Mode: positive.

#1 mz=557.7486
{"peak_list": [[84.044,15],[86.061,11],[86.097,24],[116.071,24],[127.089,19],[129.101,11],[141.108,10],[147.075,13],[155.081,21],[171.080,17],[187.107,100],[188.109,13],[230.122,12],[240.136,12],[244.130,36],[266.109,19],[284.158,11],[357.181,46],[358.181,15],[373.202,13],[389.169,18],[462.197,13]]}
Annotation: Fragments with one fitting formula: 147.075 C5H11N2O3+, 116.071 C5H10NO2+, 86.097 C5H12N+, 86.061 C4H8NO+, 84.044 C4H6NO+. Formula: undetermined. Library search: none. Retention 1.3 min.

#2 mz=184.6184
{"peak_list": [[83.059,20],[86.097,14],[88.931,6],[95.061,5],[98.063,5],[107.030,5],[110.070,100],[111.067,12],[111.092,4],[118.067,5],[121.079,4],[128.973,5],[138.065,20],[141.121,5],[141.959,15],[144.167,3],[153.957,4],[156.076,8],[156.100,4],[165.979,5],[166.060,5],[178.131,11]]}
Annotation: Formula: undetermined. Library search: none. Retention 1.2 min.

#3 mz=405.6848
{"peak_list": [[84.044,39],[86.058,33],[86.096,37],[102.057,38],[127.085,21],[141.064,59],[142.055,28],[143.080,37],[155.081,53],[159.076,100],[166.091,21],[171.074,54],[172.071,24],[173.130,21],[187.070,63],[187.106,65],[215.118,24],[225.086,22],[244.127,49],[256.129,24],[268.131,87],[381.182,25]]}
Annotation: Fragments with one fitting formula: 86.096 C5H12N+, 84.044 C4H6NO+. Formula: undetermined. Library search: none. Retention 1.2 min.

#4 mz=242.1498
{"peak_list": [[84.044,33,"C4H6NO+"],[84.079,8],[86.096,51,"C5H12N+"],[87.096,3],[129.066,4],[130.051,2],[130.104,3],[141.067,3],[141.089,3],[145.066,2],[147.075,7],[155.078,4],[156.032,3],[166.086,2],[169.130,2],[176.112,3],[197.128,63,"C10H17N2O2+ (CH3NO lost)"],[225.124,100,"C11H17N2O3+ (NH3 lost)"],[226.128,4]]}
Annotation: Tentatively CC(C)CC1NC(=O)C(CCC(N)=O)NC1=O or a related isomer (C11H19N3O3, [M+H]+). Likely class: Carboxylic acids and derivatives. Retention 1.1 min.
Candidates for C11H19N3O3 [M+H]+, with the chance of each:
- 0.62 CC(C)CC1NC(=O)C(CCC(N)=O)NC1=O
- 0.03 3-(5-butan-2-yl-3,6-dioxopiperazin-2-yl)propanamide, CCC(C)C1NC(=O)C(CCC(N)=O)NC1=O (in silico)
- 0.35 other

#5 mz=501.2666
{"peak_list": [[84.081,4,"C5H10N+"],[86.059,15,"C4H8NO+"],[86.095,20,"C5H12N+"],[101.071,6,"C4H9N2O+"],[129.100,8],[143.081,20,"C6H11N2O2+"],[143.117,11,"C7H15N2O+"],[171.076,39,"C7H11N2O3+"],[203.141,8],[256.166,8,"C12H22N3O3+"],[284.161,24,"C13H22N3O4+"],[285.155,4],[299.139,16],[301.153,4],[302.135,4],[331.160,8,"C13H23N4O6+"],[357.217,5],[373.209,100,"C16H29N4O6+"],[374.210,16],[384.223,12,"C17H30N5O5+"],[412.221,23],[499.263,12]]}
Annotation: C21H37N6O8+; most likely C21H36N6O8 as [M+H]+. No structure assigned. Retention 1.1 min.

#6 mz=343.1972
{"peak_list": [[84.044,6,"C4H6NO+"],[86.097,100,"C5H12N+"],[129.100,24],[141.100,12],[143.082,6,"C6H11N2O2+"],[143.118,51,"C7H15N2O+"],[144.124,6],[155.085,8,"C12H11+"],[157.095,8],[171.112,22,"C8H15N2O2+"],[173.092,42,"C7H13N2O3+"],[175.108,29,"C7H15N2O3+"],[189.122,14,"C8H17N2O3+"],[199.178,24],[211.108,10,"C10H15N2O3+"],[212.103,34,"C9H14N3O3+"],[227.173,18,"C12H23N2O2+"],[229.118,17,"C10H17N2O4+"],[233.153,11],[246.140,15],[341.217,6],[343.197,35,"C15H27N4O5+ (precursor)"]]}
Annotation: Ion formula probably C15H27N4O5+. Retention 1.3 min.

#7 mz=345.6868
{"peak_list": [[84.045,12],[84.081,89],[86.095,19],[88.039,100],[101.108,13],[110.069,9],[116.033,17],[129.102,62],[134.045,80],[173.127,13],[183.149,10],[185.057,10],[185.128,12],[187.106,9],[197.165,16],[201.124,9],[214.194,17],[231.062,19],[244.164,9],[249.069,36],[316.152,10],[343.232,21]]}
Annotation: Fragments with one fitting formula: 116.033 C4H6NO3+, 101.108 C5H13N2+, 88.039 C3H6NO2+, 86.095 C5H12N+, 84.081 C5H10N+, 84.045 C4H6NO+. Formula: undetermined. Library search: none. Retention 1.1 min.

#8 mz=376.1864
{"peak_list": [[86.096,5,"C5H12N+"],[116.071,22,"C5H10NO2+"],[119.047,3],[130.051,2],[132.104,2],[136.076,24,"C8H10NO+"],[137.076,2],[233.128,100,"C13H17N2O2+"],[234.130,7],[261.124,47,"C14H17N2O3+"],[262.128,5],[279.135,20,"C14H19N2O4+ (C5H7NO lost)"],[358.175,2],[376.186,10,"C19H26N3O5+ (precursor)"]]}
Annotation: [M+H]+ of C19H25N3O5; probably Pro-Tyr-Pro, O=C(NC(Cc1ccc(O)cc1)C(=O)N1CCCC1C(=O)O)C1CCCN1 or a near isomer. Retention 1.2 min.
Candidates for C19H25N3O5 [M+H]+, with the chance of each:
- 0.73 Pro-Tyr-Pro, O=C(NC(Cc1ccc(O)cc1)C(=O)N1CCCC1C(=O)O)C1CCCN1
- 0.27 other

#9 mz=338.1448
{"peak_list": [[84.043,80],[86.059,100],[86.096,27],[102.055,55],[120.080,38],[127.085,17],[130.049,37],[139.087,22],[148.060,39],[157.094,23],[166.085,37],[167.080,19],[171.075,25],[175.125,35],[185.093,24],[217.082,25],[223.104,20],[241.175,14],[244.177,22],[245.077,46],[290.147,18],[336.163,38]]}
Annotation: Fragments with one fitting formula: 139.087 C7H11N2O+, 120.080 C8H10N+, 102.055 C4H8NO2+, 86.096 C5H12N+, 86.059 C4H8NO+. Formula: undetermined. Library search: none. Retention 1.2 min.

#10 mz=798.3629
{"peak_list": [[127.085,5,"C6H11N2O+"],[141.065,4,"C6H9N2O2+"],[155.082,23,"C7H11N2O2+"],[159.076,8,"C6H11N2O3+"],[171.075,6,"C7H11N2O3+"],[187.070,4],[187.105,20],[195.076,4,"C9H11N2O3+"],[211.107,5,"C10H15N2O3+"],[244.132,10,"C15H18NO2+"],[256.128,3],[268.127,5],[270.109,7],[327.129,4],[357.176,19],[414.199,4],[442.190,4],[454.230,27],[455.225,3],[511.251,6],[794.374,5],[798.362,100,"C33H52N9O14+ (precursor)"]]}
Annotation: C33H52N9O14+; most likely C33H51N9O14 as [M+H]+. No structure assigned. Retention 1.1 min.

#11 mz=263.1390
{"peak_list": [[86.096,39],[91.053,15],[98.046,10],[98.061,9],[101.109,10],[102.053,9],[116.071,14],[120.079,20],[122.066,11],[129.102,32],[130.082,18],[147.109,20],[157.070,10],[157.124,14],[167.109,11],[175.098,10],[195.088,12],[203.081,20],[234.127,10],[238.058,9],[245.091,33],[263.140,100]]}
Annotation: Ion formula probably C14H19N2O3+. Retention 1.2 min.

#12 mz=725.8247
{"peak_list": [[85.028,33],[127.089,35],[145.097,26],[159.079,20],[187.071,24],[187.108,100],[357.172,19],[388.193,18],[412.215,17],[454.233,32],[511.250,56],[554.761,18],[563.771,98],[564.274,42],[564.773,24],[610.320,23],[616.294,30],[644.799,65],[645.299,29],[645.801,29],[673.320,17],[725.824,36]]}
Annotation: Neutral losses: C6H10O5 to 563.771. Fragments with one fitting formula: 85.028 C4H5O2+. Formula: undetermined. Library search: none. Retention 1.4 min.

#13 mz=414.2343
{"peak_list": [[84.044,6,"C4H6NO+"],[84.080,4,"C5H10N+"],[86.096,17,"C5H12N+"],[102.053,5],[127.087,8,"C6H11N2O+"],[130.049,6,"C5H8NO3+"],[141.062,5],[143.116,7],[147.075,7],[155.082,6,"C7H11N2O2+"],[173.094,4],[183.149,18,"C10H19N2O+"],[187.072,4,"C7H11N2O4+"],[203.101,8,"C8H15N2O4+"],[211.141,6,"C6H19N4O4+"],[226.118,9,"C10H16N3O3+"],[227.103,6,"C10H15N2O4+"],[244.129,100,"C10H18N3O4+"],[245.130,12],[286.175,25,"C13H24N3O4+"],[311.207,17,"C15H27N4O3+"],[339.204,12]]}
Annotation: C18H32N5O6+; most likely C18H31N5O6 as [M+H]+. No structure assigned. Retention 1.2 min.

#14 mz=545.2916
{"peak_list": [[84.045,7,"C4H6NO+"],[86.060,19,"C4H8NO+"],[86.097,16,"C5H12N+"],[119.081,27,"C4H11N2O2+"],[129.065,7,"C5H9N2O2+"],[140.071,11,"C7H10NO2+"],[143.079,10],[171.075,20,"C7H11N2O3+"],[195.075,10,"C9H11N2O3+"],[202.115,7],[215.138,100,"C10H19N2O3+"],[216.140,11],[230.114,77,"C9H16N3O4+"],[231.117,9],[242.110,7],[298.177,7],[316.188,31],[331.161,45,"C13H23N4O6+"],[375.150,60,"C14H23N4O8+"],[376.157,10,"C16H26NO9+"],[417.181,8],[527.281,19,"C23H39N6O8+ (H2O lost)"]]}
Annotation: C23H41N6O9+; most likely C23H40N6O9 as [M+H]+. No structure assigned. Retention 1.1 min.
Candidates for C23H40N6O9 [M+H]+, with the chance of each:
- 0.12 CC(C)C(NC(=O)C1CCCN1C(=O)C(NC(=O)C(CCC(N)=O)NC(=O)C(N)C(C)O)C(C)O)C(=O)O (in silico)
- 0.88 other

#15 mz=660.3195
{"peak_list": [[86.061,5,"C4H8NO+"],[86.096,8,"C5H12N+"],[102.055,5,"C4H8NO2+"],[131.081,5,"C5H11N2O2+"],[143.081,17,"C6H11N2O2+"],[143.119,4,"C7H15N2O+"],[159.076,10,"C6H11N2O3+"],[171.076,28,"C7H11N2O3+"],[225.086,6,"C10H13N2O4+"],[243.097,3],[256.167,6],[284.161,9],[288.115,3],[373.208,100],[374.212,15],[458.193,4],[502.246,3],[543.277,7,"C23H39N6O9+"],[571.273,43],[572.274,13],[642.309,5,"C27H44N7O11+ (H2O lost)"],[660.319,70,"C27H46N7O12+ (precursor)"]]}
Annotation: Ion formula probably C27H46N7O12+. Retention 1.3 min.

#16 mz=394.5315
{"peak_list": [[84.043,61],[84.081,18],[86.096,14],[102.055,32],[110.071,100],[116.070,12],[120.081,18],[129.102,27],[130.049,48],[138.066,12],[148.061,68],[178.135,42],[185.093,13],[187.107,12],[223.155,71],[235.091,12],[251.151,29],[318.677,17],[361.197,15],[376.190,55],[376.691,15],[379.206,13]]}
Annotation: Fragments with one fitting formula: 130.049 C5H8NO3+, 120.081 C8H10N+, 116.070 C5H10NO2+, 102.055 C4H8NO2+, 86.096 C5H12N+, 84.081 C5H10N+. Formula: undetermined. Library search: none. Retention 1.3 min.

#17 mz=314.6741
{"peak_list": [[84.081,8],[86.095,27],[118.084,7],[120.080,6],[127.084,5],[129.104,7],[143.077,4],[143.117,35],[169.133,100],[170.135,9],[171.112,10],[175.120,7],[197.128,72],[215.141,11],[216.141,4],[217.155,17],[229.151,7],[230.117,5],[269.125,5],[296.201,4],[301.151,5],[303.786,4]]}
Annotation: Fragments with one fitting formula: 86.095 C5H12N+, 84.081 C5H10N+. Formula: undetermined. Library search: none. Retention 1.2 min.

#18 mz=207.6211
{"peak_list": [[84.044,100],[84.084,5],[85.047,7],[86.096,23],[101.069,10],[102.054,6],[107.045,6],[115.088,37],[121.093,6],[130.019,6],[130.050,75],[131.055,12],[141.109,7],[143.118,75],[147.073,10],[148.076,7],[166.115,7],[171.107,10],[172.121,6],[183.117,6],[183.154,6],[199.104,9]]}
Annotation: Formula: undetermined. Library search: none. Retention 1.1 min.

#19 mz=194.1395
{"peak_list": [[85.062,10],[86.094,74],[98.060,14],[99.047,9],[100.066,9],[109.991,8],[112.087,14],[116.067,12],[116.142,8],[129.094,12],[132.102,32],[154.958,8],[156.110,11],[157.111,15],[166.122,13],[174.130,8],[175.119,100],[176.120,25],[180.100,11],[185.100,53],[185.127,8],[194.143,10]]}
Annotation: Ion formula probably C8H20NO4+. A better scan would help confirm this. Some main peaks are unassigned, so the spectrum may be mixed. Retention 1.3 min.

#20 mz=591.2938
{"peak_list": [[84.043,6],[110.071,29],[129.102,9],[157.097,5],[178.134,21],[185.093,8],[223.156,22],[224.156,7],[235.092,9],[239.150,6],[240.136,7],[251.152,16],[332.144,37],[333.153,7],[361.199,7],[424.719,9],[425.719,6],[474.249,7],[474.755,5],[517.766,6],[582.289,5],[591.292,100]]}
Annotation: Formula: undetermined. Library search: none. Retention 1.4 min.

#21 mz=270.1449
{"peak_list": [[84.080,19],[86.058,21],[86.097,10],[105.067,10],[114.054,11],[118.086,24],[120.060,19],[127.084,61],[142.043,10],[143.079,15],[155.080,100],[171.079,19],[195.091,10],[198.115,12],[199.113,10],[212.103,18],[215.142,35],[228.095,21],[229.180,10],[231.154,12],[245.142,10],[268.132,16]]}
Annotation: Ion formula probably C12H20N3O4+. Retention 1.4 min.

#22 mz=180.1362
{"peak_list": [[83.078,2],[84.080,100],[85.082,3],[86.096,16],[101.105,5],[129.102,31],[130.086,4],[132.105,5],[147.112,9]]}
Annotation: Fragments with one fitting formula: 86.096 C5H12N+, 84.080 C5H10N+. Formula: undetermined. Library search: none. Retention 1.2 min.

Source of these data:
Source given for the study: Homo sapiens
Mass spectrometer: maXis
Preparation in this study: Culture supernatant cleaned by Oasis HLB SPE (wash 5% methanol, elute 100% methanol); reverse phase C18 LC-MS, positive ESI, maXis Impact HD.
Run details: setting: aerobic; medium: brain heart infusion broth; strain: Staphylococcus epidermidis NIH05001; method: C18 reverse phase, positive ESI, maXis Impact HD; extract: SPE, 100% methanol elution; material: culture supernatant
Title: HMP cultures full set
